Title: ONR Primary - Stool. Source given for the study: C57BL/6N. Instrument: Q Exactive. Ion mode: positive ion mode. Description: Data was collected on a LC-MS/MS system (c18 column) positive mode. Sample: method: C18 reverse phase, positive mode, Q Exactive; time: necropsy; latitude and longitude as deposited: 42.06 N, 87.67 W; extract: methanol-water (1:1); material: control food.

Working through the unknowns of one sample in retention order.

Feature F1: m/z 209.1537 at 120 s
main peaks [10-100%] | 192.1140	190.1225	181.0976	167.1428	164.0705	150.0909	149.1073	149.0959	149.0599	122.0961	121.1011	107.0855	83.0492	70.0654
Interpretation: Neutral losses: C2H2O to 167.1428. Low-mass fragments fit 167.1428 C11H19O+, 150.0909 C9H12NO+, 149.1073 C9H13N2+, 149.0959 C10H13O+, 121.1011 C9H13+, 107.0855 C8H11+, 83.0492 C5H7O+.

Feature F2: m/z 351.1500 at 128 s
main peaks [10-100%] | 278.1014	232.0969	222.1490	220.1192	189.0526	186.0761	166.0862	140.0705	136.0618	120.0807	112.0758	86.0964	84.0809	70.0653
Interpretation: Low-mass fragments fit 140.0705 C7H10NO2+, 136.0618 C5H6N5+, 120.0807 C8H10N+, 112.0758 C6H10NO+, 86.0964 C5H12N+, 84.0809 C5H10N+, 70.0653 C4H8N+.

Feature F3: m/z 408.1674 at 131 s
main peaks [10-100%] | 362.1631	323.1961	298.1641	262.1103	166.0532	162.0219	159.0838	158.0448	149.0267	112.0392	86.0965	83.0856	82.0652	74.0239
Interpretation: Neutral losses: CH2O2 to 362.1631, C6H10O4 to 262.1103. Low-mass fragments fit 158.0448 C6H8NO4+, 112.0392 C5H6NO2+, 86.0965 C5H12N+, 83.0856 C6H11+, 82.0652 C5H8N+, 74.0239 C2H4NO2+. Candidate ion formulas, none certain: C17H30NO8S+ 0.36.

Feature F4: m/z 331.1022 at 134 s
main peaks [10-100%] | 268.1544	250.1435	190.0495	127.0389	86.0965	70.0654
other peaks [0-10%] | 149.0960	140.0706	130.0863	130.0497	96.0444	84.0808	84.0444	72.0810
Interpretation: Low-mass fragments fit 140.0706 C7H10NO2+, 130.0863 C6H12NO2+, 130.0497 C5H8NO3+, 127.0389 C6H7O3+, 96.0444 C5H6NO+, 86.0965 C5H12N+, 84.0808 C5H10N+, 84.0444 C4H6NO+, 72.0810 C4H10N+, 70.0654 C4H8N+.

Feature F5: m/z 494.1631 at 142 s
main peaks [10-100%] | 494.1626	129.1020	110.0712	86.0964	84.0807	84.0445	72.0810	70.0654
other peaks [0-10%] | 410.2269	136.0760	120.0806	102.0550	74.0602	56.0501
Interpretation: Low-mass fragments fit 136.0760 C8H10NO+, 129.1020 C6H13N2O+, 120.0806 C8H10N+, 110.0712 C5H8N3+, 102.0550 C4H8NO2+, 86.0964 C5H12N+, 84.0807 C5H10N+, 84.0445 C4H6NO+, 74.0602 C3H8NO+, 72.0810 C4H10N+, 70.0654 C4H8N+, 56.0501 C3H6N+.

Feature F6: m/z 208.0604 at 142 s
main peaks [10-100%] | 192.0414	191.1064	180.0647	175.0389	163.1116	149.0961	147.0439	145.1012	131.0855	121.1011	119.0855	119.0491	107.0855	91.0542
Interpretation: Best ion formula, uncertain: C10H10NO4+.

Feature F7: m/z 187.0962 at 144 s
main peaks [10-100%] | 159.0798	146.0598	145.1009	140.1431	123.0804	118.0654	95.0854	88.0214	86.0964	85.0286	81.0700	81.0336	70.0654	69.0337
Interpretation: Neutral losses: CH2O2 + H2O to 123.0804. Low-mass fragments fit 123.0804 C8H11O+, 118.0654 C8H8N+, 95.0854 C7H11+, 85.0286 C4H5O2+, 81.0700 C6H9+, 81.0336 C5H5O+, 70.0654 C4H8N+, 69.0337 C4H5O+.

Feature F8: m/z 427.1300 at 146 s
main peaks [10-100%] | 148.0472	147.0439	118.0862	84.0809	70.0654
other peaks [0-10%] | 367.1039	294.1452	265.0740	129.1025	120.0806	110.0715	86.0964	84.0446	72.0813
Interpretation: Low-mass fragments fit 129.1025 C6H13N2O+, 120.0806 C8H10N+, 118.0862 C5H12NO2+, 86.0964 C5H12N+, 84.0809 C5H10N+, 72.0813 C4H10N+, 70.0654 C4H8N+.

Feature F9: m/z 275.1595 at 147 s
main peaks [10-100%] | 275.1601 [precursor]	160.0604 [C6H10NO4+ (C6H13NO lost)]	142.0499 [C6H8NO3+ (C6H15NO2 lost)]	114.0549 [C5H8NO2+ (C7H15NO3 lost)]	112.0756 [C6H10NO+ (C6H13NO4 lost)]	87.0441 [C4H7O2+ (C8H16N2O3 lost)]
other peaks [0-10%] | 216.0652	196.1331 [C11H18NO2+ (CH5NO3 lost)]	161.0637	143.0534	115.0583	89.0345 [C2H5N2O2+ (C10H18O3 lost)]	86.0601 [C4H8NO+ (C8H15NO4 lost)]	85.0397 [C3H5N2O+ (C9H18O4 lost)]
Interpretation: Composition C12H23N2O5+; not identified further. A better scan would help confirm this. Estimated probability 0.92.

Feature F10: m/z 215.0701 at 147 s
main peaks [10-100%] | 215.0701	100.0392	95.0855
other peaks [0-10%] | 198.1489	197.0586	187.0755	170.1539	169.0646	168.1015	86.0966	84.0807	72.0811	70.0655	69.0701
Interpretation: Neutral losses: H2O to 197.0586, CO to 187.0755, CH2O2 to 169.0646. Low-mass fragments fit 86.0966 C5H12N+, 84.0807 C5H10N+, 72.0811 C4H10N+, 70.0655 C4H8N+.

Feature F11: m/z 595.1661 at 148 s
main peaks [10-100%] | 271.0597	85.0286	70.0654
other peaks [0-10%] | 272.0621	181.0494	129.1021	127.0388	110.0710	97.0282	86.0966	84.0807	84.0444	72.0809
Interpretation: Neutral losses: C12H20O10 to 271.0597. Low-mass fragments fit 129.1021 C6H13N2O+, 127.0388 C6H7O3+, 97.0282 C5H5O2+, 86.0966 C5H12N+, 85.0286 C4H5O2+, 84.0807 C5H10N+, 84.0444 C4H6NO+, 72.0809 C4H10N+, 70.0654 C4H8N+.

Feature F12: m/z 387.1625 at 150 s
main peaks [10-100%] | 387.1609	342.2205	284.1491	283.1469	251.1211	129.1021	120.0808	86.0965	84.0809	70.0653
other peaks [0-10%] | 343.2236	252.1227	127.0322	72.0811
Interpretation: Low-mass fragments fit 129.1021 C6H13N2O+, 120.0808 C8H10N+, 86.0965 C5H12N+, 84.0809 C5H10N+, 72.0811 C4H10N+, 70.0653 C4H8N+.

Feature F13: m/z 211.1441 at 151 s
main peaks [10-100%] | 211.1472	193.1217	155.0704	151.1117 [C10H15O+ (CH4N2O lost)]	147.1168	133.1011 [C10H13+ (CH6N2O2 lost)]	109.0648 [C7H9O+ (C4H10N2O lost)]	105.0698 [C8H9+ (C3H10N2O2 lost)]	93.0698 [C7H9+ (C4H10N2O2 lost)]	91.0542 [C7H7+ (C4H12N2O2 lost)]	86.0964 [C5H12N+ (C6H7NO2 lost)]	83.0492 [C5H7O+ (C6H12N2O lost)]	70.0654 [C4H8N+ (C7H11NO2 lost)]	69.0702 [C5H9+ (C6H10N2O2 lost)]
Interpretation: Best ion formula, uncertain: C11H19N2O2+. This ion alone may not settle the call. Estimated probability 0.78.

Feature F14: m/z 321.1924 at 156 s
main peaks [10-100%] | 321.1890 [precursor]	303.1992	302.1961	288.1814	255.0663	178.0861 [C10H12NO2+ (C6H13N3O lost)]	177.0546 [C10H9O3+ (C6H16N4 lost)]	149.0962 [C10H13O+ (C6H12N4O2 lost)]	120.0809 [C8H10N+]	98.0599 [C5H8NO+]	87.0441 [C4H7O2+]	84.0809 [C5H10N+]	72.0810 [C4H10N+]	70.0654 [C4H8N+]
Interpretation: Ion C16H25N4O3+, likely [M+H]+ of C16H24N4O3; structure open. Likely class: Cinnamic acids and derivatives. A better scan would help confirm this. Estimated probability 0.86.
Structure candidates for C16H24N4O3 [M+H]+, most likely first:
CN=C(N)NCCCCNC(=O)C=Cc1ccc(O)c(OC)c1 (in silico) 0.16
other 0.84

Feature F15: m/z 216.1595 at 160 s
main peaks [10-100%] | 216.1597 [precursor]	198.1486 [C11H20NO2+ (H2O lost)]	198.1126	180.1381 [C11H18NO+ (2 H2O lost)]	145.1012 [C11H13+ (H9NO3 lost)]	119.0855 [C9H11+ (C2H11NO3 lost)]	95.0853 [C7H11+ (C4H11NO3 lost)]	93.0697 [C7H9+ (C4H13NO3 lost)]	84.0808 [C5H10N+ (C6H12O3 lost)]	70.0654 [C4H8N+ (C7H14O3 lost)]	62.0604 [C2H8NO+ (C9H14O2 lost)]
other peaks [0-10%] | 72.0811 [C4H10N+ (C7H12O3 lost)]	69.0700 [C5H9+ (C6H13NO3 lost)]	67.0545 [C5H7+ (C6H15NO3 lost)]
Interpretation: Ion C11H22NO3+, likely [M+H]+ of C11H21NO3; structure open. A better scan would help confirm this. Estimated probability 0.84.

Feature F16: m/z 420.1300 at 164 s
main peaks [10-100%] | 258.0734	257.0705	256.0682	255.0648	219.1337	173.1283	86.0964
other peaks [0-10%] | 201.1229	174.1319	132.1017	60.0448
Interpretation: Low-mass fragments fit 173.1283 C8H17N2O2+, 132.1017 C6H14NO2+, 86.0964 C5H12N+.

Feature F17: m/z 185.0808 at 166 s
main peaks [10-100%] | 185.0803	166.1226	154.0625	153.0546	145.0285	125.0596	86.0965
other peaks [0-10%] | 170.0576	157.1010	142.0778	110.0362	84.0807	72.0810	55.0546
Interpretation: Neutral losses: CH4O to 153.0546, C2H4O2 to 125.0596. Low-mass fragments fit 153.0546 C8H9O3+, 125.0596 C7H9O2+, 55.0546 C4H7+.

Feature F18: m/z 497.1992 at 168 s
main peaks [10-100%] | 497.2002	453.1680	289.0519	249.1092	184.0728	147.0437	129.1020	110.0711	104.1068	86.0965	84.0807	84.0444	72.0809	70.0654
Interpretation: Low-mass fragments fit 129.1020 C6H13N2O+, 110.0711 C5H8N3+, 104.1068 C5H14NO+, 86.0965 C5H12N+, 84.0807 C5H10N+, 84.0444 C4H6NO+, 72.0809 C4H10N+, 70.0654 C4H8N+.

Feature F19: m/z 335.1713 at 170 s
main peaks [10-100%] | 292.1479	112.0869 [C5H10N3+]	86.0965 [C5H12N+]	70.0654 [C4H8N+]
other peaks [0-10%] | 303.1275	293.1482	260.1214	162.0546 [C9H8NO2+ (C7H15N3O2 lost)]	146.0600 [C9H8NO+ (C7H15N3O3 lost)]	136.0616	84.0806
Interpretation: Best ion formula, uncertain: C16H23N4O4+. Estimated probability 0.66.

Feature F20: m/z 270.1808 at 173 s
main peaks [10-100%] | 270.1812 [precursor]	211.1333 [C12H19O3+ (CH5N3 lost)]	210.1488 [C12H20NO2+ (CH4N2O lost)]	84.0809 [C5H10N+ (C8H14N2O3 lost)]	83.0492 [C5H7O+ (C8H17N3O2 lost)]
other peaks [0-10%] | 211.1523	163.1119 [C11H15O+ (C2H9N3O2 lost)]	121.1013 [C9H13+ (C4H11N3O3 lost)]	109.1012 [C8H13+ (C5H11N3O3 lost)]	109.0285 [C6H5O2+ (C7H19N3O lost)]	107.0856 [C8H11+ (C5H13N3O3 lost)]	93.0699 [C7H9+ (C6H15N3O3 lost)]	81.0698 [C6H9+ (C7H15N3O3 lost)]	70.0654 [C4H8N+]
Interpretation: Best ion formula, uncertain: C13H24N3O3+. The call may need more than this one scan. Estimated probability 0.71.

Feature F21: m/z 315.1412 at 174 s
main peaks [10-100%] | 315.1406 [precursor]	269.1351 [C10H17N6O3+ (CH2O2 lost)]	253.1409 [C10H17N6O2+ (CH2O3 lost)]	121.0842	120.0807 [C8H10N+ (C3H9N5O5 lost)]
other peaks [0-10%] | 183.0508 [C6H7N4O3+ (C5H12N2O2 lost)]	162.0548	140.0706 [C7H10NO2+ (C4H9N5O3 lost)]	128.0704 [C6H10NO2+ (C5H9N5O3 lost)]	109.0284 [C6H5O2+]	86.0964 [C5H12N+]	85.0398 [C3H5N2O+]	84.0808 [C5H10N+]	70.0653 [C4H8N+]
Interpretation: Best ion formula, uncertain: C11H19N6O5+. Estimated probability 0.56.

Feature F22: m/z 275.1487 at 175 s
main peaks [10-100%] | 275.1486 [precursor]	215.1274 [C11H19O4+ (C2H4O2 lost)]	204.1012	173.1172 [C9H17O3+ (C4H6O3 lost)]	155.1065 [C9H15O2+ (C4H8O4 lost)]	119.0856 [C9H11+ (C4H12O6 lost)]	109.1012 [C8H13+ (C5H10O6 lost)]	95.0857 [C7H11+ (C6H12O6 lost)]	73.0286 [C3H5O2+]	67.0545 [C5H7+]	57.0339 [C3H5O+]
other peaks [0-10%] | 137.0961 [C9H13O+ (C4H10O5 lost)]	99.0804 [C6H11O+ (C7H12O5 lost)]	84.0809
Interpretation: Best ion formula, uncertain: C13H23O6+. Estimated probability 0.88.

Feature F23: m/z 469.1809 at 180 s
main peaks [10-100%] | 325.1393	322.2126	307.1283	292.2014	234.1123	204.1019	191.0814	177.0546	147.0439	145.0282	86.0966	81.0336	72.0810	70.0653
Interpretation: Neutral losses: C6H10O5 to 307.1283. Candidate ion formulas, none certain: C21H29N2O10+ 0.84. Top candidate: [M+H]+ of C21H28N2O10. Under C21H29N2O10+: assigned ions: 325.1393 C15H21N2O6+, 307.1283 C15H19N2O5+, 234.1123 C13H16NO3+, 204.1019 C12H14NO2+, 191.0814 C10H11N2O2+, 177.0546 C10H9O3+, 147.0439 C9H7O2+, 145.0282 C9H5O2+, 86.0966 C5H12N+, 81.0336 C5H5O+, 72.0810 C4H10N+, 70.0653 C4H8N+.

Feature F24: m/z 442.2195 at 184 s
main peaks [10-100%] | 184.0732 [C5H15NO4P+]	104.1069 [C5H14NO+]	86.0965 [C5H12N+]	70.0654 [C4H8N+]
other peaks [0-10%] | 442.2138	213.1599	185.1647	177.0545 [C10H9O3+]	124.9997 [C2H6O4P+]	116.0707 [C5H10NO2+]	84.0810 [C5H10N+]	72.0811 [C4H10N+]
Interpretation: Ion C18H37NO9P+, likely [M+H]+ of C18H36NO9P; structure open. Likely class: Glycerophospholipids. Estimated probability 0.88.

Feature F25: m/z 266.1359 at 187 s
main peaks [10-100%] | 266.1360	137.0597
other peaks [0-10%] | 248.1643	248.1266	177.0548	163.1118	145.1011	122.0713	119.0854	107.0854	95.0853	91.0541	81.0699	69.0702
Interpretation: Neutral losses: H2O to 248.1266. Low-mass fragments fit 122.0713 C6H8N3+, 107.0854 C8H11+, 95.0853 C7H11+, 81.0699 C6H9+, 69.0702 C5H9+.

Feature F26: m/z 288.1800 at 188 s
main peaks [10-100%] | 242.2112	242.1751 [C13H24NO3+ (CH2O2 lost)]	229.1432 [C12H21O4+ (C2H5NO lost)]	174.0760 [C7H12NO4+ (C7H14O lost)]	146.0810 [C6H12NO3+ (C8H14O2 lost)]	128.0704 [C6H10NO2+ (C8H16O3 lost)]	82.0652 [C5H8N+]
other peaks [0-10%] | 121.1010 [C9H13+ (C5H13NO5 lost)]	98.0965 [C6H12N+ (C8H14O5 lost)]	95.0858 [C7H11+ (C7H15NO5 lost)]	93.0701 [C7H9+ (C7H17NO5 lost)]	84.0807 [C5H10N+]	81.0699 [C6H9+]	69.0703 [C5H9+]
Interpretation: Ion C14H26NO5+, likely [M+H]+ of C14H25NO5; structure open. A better scan would help confirm this. Estimated probability 0.85.
Structure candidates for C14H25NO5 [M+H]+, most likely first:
O=C(O)CCCCCCCC(=O)CCC(=O)NCCO 0.25
other 0.75

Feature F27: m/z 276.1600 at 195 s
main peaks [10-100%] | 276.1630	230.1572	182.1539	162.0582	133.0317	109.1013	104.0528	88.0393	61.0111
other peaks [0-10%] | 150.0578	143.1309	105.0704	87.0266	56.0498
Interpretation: Low-mass fragments fit 109.1013 C8H13+, 105.0704 C8H9+, 88.0393 C3H6NO2+, 56.0498 C3H6N+.

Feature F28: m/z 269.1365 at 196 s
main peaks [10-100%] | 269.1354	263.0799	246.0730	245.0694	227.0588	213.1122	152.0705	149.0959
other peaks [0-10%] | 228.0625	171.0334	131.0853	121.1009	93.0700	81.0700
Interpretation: Low-mass fragments fit 149.0959 C10H13O+, 131.0853 C10H11+, 121.1009 C9H13+, 93.0700 C7H9+, 81.0700 C6H9+.

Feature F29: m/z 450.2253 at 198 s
main peaks [10-100%] | 361.1792 [C16H29N2O5S+ (C3H7NO2 lost)]	321.1840 [C14H29N2O4S+ (C5H7NO3 lost)]	304.1570 [C14H26NO4S+ (C5H10N2O3 lost)]	286.1469 [C14H24NO3S+ (C5H12N2O4 lost)]	187.1146 [C10H19OS+]	176.0375 [C6H10NO3S+]	161.0994 [C8H17OS+]	158.0270 [C6H8NO2S+]	144.0655 [C6H10NO3+]	143.0894 [C8H15S+]	126.0548 [C6H8NO2+]	124.0393 [C6H6NO2+]	84.0444 [C4H6NO+]	69.0702 [C5H9+]
Interpretation: Ion C19H36N3O7S+, likely [M+H]+ of C19H35N3O7S; structure open. Estimated probability 0.78.
